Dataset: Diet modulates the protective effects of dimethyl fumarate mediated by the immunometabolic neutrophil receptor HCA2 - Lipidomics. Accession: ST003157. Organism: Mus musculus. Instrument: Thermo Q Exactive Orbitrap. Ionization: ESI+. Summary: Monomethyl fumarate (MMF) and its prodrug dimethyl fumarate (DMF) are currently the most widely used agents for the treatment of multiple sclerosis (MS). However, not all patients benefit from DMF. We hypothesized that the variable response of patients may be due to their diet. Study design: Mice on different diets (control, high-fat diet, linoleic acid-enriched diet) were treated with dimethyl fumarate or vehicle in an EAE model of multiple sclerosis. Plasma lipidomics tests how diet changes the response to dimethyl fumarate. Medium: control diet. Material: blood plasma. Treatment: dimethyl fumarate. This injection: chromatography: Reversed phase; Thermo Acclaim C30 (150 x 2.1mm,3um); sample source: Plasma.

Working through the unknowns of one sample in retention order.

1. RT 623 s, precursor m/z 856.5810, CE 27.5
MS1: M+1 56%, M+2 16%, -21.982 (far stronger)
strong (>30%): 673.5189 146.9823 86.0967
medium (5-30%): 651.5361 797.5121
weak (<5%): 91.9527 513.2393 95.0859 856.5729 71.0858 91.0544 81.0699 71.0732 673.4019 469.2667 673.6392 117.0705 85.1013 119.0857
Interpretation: Neutral losses: C3H9N to 797.5121. C48H84NNaO8P+; most likely C48H84NO8P as [M+Na]+. No structure assigned. Likely class: Glycerophospholipids.

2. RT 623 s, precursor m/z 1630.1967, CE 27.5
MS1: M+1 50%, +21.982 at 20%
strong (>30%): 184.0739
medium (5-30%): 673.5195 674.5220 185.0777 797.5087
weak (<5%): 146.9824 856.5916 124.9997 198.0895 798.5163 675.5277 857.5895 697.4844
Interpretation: Tentatively the lipid PC O-36:2;O2 (C44H86NO9P, [2M+Na]+). This ion alone may not settle the call.

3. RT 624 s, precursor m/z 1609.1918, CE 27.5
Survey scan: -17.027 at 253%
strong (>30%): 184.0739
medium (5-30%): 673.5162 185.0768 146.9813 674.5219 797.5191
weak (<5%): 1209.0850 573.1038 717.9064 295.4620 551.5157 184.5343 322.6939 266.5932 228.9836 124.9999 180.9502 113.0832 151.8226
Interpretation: Tentative composition C90H168N3O16P2+.

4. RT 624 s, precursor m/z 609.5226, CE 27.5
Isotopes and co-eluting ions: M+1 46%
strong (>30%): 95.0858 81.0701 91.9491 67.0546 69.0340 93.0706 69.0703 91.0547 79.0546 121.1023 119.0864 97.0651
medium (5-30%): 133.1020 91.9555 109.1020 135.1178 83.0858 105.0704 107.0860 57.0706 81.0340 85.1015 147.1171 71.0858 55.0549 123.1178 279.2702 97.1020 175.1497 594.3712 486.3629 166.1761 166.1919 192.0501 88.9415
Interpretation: Fragments with one fitting formula: 95.0858 C7H11+, 93.0706 C7H9+, 81.0701 C6H9+, 69.0703 C5H9+, 67.0546 C5H7+. No formula scored well. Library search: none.

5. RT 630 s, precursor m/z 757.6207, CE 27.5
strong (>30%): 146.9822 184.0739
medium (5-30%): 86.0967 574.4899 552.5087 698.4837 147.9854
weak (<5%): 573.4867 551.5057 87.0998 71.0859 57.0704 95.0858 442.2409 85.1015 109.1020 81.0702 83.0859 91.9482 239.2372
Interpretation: Composition C43H86N2O6P+; not identified further. Likely class: Sphingolipids. The spectrum may be mixed.

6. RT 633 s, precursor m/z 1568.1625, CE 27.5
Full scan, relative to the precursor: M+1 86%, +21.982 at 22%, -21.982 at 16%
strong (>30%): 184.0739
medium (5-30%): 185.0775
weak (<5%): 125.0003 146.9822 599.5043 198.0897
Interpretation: Probably PC 36:3, C44H82NO8P, as [2M+H]+. This ion alone may not settle the call.

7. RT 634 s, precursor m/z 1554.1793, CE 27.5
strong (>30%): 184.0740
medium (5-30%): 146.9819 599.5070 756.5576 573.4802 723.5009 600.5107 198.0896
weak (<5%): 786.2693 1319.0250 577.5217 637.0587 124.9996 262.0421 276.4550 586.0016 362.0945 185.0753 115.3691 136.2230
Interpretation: Tentative composition C83H165N4O17P2+. The selected precursor is its M+2 isotope peak.

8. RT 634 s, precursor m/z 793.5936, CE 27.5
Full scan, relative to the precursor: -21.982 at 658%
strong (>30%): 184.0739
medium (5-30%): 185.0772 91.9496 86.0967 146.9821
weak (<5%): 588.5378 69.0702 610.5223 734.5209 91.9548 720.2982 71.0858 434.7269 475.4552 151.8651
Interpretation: Probably PC O-38:6, C46H82NO7P, as [M+H]+. The selected precursor is its M+1 isotope peak.

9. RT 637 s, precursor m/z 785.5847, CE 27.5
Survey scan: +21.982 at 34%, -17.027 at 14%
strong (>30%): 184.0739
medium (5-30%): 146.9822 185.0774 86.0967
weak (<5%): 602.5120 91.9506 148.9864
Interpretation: Tentatively the lipid PC 36:3 (C44H82NO8P, [M+H]+). The selected precursor is its M+1 isotope peak.

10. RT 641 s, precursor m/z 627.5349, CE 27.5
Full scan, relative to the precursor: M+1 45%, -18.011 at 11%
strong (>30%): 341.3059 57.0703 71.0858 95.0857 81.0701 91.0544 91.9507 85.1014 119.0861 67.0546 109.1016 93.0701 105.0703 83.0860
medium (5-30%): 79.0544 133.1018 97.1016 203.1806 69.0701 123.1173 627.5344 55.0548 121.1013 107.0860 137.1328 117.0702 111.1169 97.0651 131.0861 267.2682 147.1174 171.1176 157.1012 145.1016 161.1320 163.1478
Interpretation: Tentative composition C41H71O4+.

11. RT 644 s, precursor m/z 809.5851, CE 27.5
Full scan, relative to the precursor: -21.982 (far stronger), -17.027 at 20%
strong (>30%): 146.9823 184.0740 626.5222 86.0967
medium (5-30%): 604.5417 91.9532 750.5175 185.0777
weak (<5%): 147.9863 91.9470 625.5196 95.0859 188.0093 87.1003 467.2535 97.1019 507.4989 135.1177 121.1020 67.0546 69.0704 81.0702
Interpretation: Neutral losses: C3H9N to 750.5175. Tentative composition C44H84NNaO8P+. Likely class: Glycerophospholipids. The selected precursor is its M+1 isotope peak.

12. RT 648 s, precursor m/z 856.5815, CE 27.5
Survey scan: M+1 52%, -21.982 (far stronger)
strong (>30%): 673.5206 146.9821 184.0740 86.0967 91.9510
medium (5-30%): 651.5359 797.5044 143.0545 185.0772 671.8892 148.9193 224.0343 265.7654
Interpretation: Probably PC 40:6, C48H84NO8P, as [M+Na]+. This ion alone may not settle the call.

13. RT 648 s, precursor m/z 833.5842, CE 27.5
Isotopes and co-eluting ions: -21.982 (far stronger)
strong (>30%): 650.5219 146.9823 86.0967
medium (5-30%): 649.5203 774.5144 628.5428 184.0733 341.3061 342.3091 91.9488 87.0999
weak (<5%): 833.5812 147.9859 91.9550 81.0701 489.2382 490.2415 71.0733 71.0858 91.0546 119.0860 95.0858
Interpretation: Neutral losses: C3H9N to 774.5144. [M+Na]+ of PC 38:4, C46H84NO8P. The selected precursor is its M+1 isotope peak.

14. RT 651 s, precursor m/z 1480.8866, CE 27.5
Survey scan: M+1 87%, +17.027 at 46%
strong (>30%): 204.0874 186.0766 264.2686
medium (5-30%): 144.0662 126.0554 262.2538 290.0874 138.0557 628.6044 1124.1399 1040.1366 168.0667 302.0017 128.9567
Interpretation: Fragments with one fitting formula: 168.0667 C8H10NO3+, 144.0662 C6H10NO3+. No formula scored well. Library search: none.

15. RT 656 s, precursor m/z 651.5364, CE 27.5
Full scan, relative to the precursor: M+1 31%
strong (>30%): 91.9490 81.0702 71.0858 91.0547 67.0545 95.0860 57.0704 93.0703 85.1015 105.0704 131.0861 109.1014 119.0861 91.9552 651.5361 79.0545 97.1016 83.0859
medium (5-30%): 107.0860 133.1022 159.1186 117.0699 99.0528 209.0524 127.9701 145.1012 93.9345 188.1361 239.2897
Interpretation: Fragments with one fitting formula: 95.0860 C7H11+, 91.0547 C7H7+, 81.0702 C6H9+, 71.0858 C5H11+, 67.0545 C5H7+. Possible markers: 91.0547 (benzyl or tropylium). No formula scored well. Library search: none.
